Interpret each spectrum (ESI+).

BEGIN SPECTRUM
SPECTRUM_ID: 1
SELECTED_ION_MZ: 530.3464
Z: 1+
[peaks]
{177.0546, 11} (C10H9O3+)
{191.0708, 5} (C11H11O3+)
{219.0653, 18} (C12H11O4+)
{239.0703, 3}
{251.0915, 56} (C13H15O5+)
{275.1280, 5} (C16H19O4+)
{281.0806, 5}
{295.1335, 4}
{307.1541, 100} (C17H23O5+)
{351.1957, 28}
{365.2115, 5}
{369.1699, 5}
{393.2061, 11}
{425.2321, 29}
{428.2886, 5}
{474.2945, 6}
{481.2949, 81}
END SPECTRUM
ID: Tentative composition C29H49NNaO6+. This ion alone may not settle the call. Observed at 10.9 min.

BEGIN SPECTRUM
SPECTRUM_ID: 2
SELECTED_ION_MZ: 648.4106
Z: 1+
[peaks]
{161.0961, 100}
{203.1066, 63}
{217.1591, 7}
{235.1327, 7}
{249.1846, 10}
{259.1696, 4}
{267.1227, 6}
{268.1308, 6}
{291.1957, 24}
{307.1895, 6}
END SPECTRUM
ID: Formula candidates: C36H58NO9+, score 0.72. Assuming C36H58NO9+: main product ions: 307.1895 C18H27O4+, 291.1957 C18H27O3+, 267.1227 C14H19O5+, 259.1696 C17H23O2+, 249.1846 C16H25O2+, 235.1327 C14H19O3+, 217.1591 C15H21O+, 203.1066 C13H15O2+, 161.0961 C11H13O+. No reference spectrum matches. Observed at 11.2 min.

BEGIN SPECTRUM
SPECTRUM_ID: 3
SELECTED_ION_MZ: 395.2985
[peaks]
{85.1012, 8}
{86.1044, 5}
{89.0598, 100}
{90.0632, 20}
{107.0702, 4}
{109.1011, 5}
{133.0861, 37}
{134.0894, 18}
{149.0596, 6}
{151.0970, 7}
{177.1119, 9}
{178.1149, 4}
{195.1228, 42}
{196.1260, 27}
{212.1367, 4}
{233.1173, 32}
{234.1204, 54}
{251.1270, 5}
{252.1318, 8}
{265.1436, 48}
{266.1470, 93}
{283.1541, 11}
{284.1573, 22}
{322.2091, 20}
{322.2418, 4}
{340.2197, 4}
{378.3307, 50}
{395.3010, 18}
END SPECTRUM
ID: Tentative composition C23H40NO4+. What was isolated is the M+1 isotope of that ion. Observed at 11.0 min.

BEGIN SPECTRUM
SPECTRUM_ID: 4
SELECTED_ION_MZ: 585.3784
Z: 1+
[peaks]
{87.0442, 12} (C4H7O2+)
{115.0390, 95} (C5H7O3+)
{219.1746, 19} (C15H23O+)
{231.1017, 11} (C14H15O3+)
{233.1537, 38} (C15H21O2+)
{262.1924, 6}
{275.1644, 4} (C17H23O3+)
{283.1324, 4} (C18H19O3+)
{311.2006, 10} (C21H27O2+)
{315.1599, 6} (C19H23O4+)
{339.1968, 6}
{353.2498, 6}
{358.2131, 5}
{367.1906, 7} (C23H27O4+)
{367.2614, 5}
{371.2222, 16} (C23H31O4+)
{382.2509, 4}
{395.2584, 14} (C26H35O3+)
{409.2020, 7}
{423.2525, 13} (C27H35O4+)
{427.2843, 100} (C27H39O4+)
{438.3126, 24} (C29H42O3+•)
{439.3244, 4}
{441.2285, 7} (C26H33O6+)
{465.2634, 7}
{497.2897, 22} (C30H41O6+ (loss of C5H12O))
{521.3281, 6}
{553.3525, 59} (C34H49O6+ (loss of CH4O))
END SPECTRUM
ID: Ion C35H53O7+, likely [M+H]+ of C35H52O7; structure open. Observed at 11.2 min.

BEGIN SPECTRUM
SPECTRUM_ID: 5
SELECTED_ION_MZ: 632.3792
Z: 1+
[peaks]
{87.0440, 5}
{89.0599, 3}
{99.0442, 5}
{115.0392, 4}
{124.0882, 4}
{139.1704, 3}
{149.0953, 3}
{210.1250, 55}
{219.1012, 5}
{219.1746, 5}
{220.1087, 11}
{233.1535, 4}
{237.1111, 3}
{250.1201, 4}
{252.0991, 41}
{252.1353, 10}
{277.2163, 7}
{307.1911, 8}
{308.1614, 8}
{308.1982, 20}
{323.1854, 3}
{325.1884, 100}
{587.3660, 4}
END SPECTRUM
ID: Formula candidates: C35H54NO9+, score 0.72. Assuming C35H54NO9+: assigned ions: 307.1911 C18H27O4+, 277.2163 C18H29O2+, 233.1535 C15H21O2+, 219.1746 C15H23O+, 219.1012 C13H15O3+, 99.0442 C5H7O2+, 87.0440 C4H7O2+. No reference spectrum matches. Observed at 10.9 min.

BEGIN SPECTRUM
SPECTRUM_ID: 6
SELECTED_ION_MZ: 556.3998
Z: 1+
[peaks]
{89.0599, 4}
{145.0649, 37} (C10H9O+)
{163.1123, 15} (C11H15O+)
{201.1277, 14} (C14H17O+)
{219.1745, 33} (C15H23O+)
{233.1536, 12} (C15H21O2+)
{237.1121, 4} (C13H17O4+)
{239.1069, 15} (C16H15O2+)
{289.2139, 4}
{295.1695, 9} (C20H23O2+)
{333.2053, 4}
{349.2160, 4}
{351.2329, 9} (C24H31O2+)
{406.2925, 3}
{407.2936, 12} (C28H39O2+)
{423.3265, 5} (C29H43O2+)
{463.3573, 100} (C32H47O2+ (loss of C2H7NO3))
{507.3460, 4} (C33H47O4+ (loss of CH7NO))
END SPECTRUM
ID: Ion C34H54NO5+, likely [M+NH4]+ of C34H50O5; structure open. Observed at 10.9 min.

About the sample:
Source given for the study: Ocean Environmental Samples
Mass spectrometer: Q Exactive
Sample: method: Q Exactive LC-MS
Data set: 220420 PlumesBlooms EnvMetabOrbi
MassIVE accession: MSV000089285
